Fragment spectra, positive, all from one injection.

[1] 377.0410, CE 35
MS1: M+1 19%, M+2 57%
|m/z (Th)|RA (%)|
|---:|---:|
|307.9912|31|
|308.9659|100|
Likely inorganic or metal-containing ion. A better scan would help confirm this. (p = 0.78). Elutes at 8.9 min.

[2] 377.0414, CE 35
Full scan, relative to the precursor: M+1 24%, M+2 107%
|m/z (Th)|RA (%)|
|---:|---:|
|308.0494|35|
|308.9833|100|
Likely inorganic or metal-containing ion. A better scan would help confirm this. (p = 0.78). Elutes at 9.1 min.

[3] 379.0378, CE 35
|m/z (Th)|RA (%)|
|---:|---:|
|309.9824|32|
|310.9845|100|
Likely inorganic or metal-containing ion. A better scan would help confirm this. (p = 0.78). Elutes at 9.0 min.

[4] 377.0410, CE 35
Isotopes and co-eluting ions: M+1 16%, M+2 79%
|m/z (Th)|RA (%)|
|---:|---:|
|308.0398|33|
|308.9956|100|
Likely inorganic or metal-containing ion. A better scan would help confirm this. (p = 0.78). Elutes at 8.9 min.

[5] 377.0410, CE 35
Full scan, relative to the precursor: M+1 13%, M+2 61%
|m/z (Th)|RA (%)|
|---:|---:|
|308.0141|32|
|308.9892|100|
Likely inorganic or metal-containing ion. A better scan would help confirm this. (p = 0.78). Elutes at 9.2 min.

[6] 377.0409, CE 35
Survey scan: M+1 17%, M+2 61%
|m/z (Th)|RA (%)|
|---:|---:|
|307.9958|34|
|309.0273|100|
Likely inorganic or metal-containing ion. A better scan would help confirm this. (p = 0.78). Elutes at 9.1 min.

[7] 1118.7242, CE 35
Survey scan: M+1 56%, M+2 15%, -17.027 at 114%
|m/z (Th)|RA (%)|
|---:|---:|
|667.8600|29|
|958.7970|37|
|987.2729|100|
Ion formula probably C60H96N9O11+. Another ion of the same compound would help confirm this. Some main peaks are unassigned, so the spectrum may be mixed. Elutes at 9.1 min.

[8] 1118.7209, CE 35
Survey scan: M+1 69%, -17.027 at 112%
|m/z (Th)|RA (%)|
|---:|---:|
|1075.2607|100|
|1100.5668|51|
Ion formula probably C60H96N9O11+. Another ion of the same compound would help confirm this. Some main peaks are unassigned, so the spectrum may be mixed. Elutes at 9.0 min.

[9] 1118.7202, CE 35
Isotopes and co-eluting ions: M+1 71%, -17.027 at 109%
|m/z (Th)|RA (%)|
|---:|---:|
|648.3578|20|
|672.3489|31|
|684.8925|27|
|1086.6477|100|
Ion formula probably C60H96N9O11+. Another ion of the same compound would help confirm this. Some main peaks are unassigned, so the spectrum may be mixed. Elutes at 9.1 min.

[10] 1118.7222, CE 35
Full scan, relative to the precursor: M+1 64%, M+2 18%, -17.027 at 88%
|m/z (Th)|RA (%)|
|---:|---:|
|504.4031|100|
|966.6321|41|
Ion formula probably C60H96N9O11+. Another ion of the same compound would help confirm this. (p = 0.71). Elutes at 9.3 min.

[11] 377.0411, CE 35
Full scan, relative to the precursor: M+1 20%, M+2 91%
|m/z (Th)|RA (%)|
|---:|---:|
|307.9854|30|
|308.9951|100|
Likely inorganic or metal-containing ion. A better scan would help confirm this. (p = 0.78). Elutes at 9.2 min.

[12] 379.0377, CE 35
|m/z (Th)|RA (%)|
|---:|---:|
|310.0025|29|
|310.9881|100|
Likely inorganic or metal-containing ion. A better scan would help confirm this. (p = 0.78). Elutes at 9.1 min.

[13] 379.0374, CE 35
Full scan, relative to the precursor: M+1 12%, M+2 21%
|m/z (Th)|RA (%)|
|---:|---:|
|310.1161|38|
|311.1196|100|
Likely inorganic or metal-containing ion. A better scan would help confirm this. (p = 0.78). Elutes at 9.3 min.

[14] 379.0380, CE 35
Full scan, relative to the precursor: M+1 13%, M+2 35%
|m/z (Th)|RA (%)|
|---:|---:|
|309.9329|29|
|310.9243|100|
Likely inorganic or metal-containing ion. A better scan would help confirm this. (p = 0.78). Elutes at 9.3 min.

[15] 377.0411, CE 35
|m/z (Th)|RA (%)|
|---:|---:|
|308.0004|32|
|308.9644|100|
Likely inorganic or metal-containing ion. A better scan would help confirm this. (p = 0.78) The spectrum may be mixed. Elutes at 9.3 min.

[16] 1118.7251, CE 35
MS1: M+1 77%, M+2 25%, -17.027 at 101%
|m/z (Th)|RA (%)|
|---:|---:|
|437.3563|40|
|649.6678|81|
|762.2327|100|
Ion formula probably C60H96N9O11+. Another ion of the same compound would help confirm this. (p = 0.78). Elutes at 9.4 min.

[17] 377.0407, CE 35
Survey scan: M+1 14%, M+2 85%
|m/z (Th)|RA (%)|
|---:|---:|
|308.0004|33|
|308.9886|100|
Likely inorganic or metal-containing ion. A better scan would help confirm this. (p = 0.78). Elutes at 9.0 min.

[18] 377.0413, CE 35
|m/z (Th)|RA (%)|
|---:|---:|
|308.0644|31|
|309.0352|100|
Likely inorganic or metal-containing ion. A better scan would help confirm this. (p = 0.78) The spectrum may be mixed. Elutes at 9.2 min.

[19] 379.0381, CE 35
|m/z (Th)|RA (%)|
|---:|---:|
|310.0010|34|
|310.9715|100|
Likely inorganic or metal-containing ion. A better scan would help confirm this. (p = 0.78). Elutes at 9.4 min.

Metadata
Study organism: Brassica oleracea var. capitata
Mass spectrometer: LTQ-FT (Thermo Fisher Scientific)
Sample: cultivar: Kanpachi; tissue: leaf; organism: Brassica oleracea var. capitata
Data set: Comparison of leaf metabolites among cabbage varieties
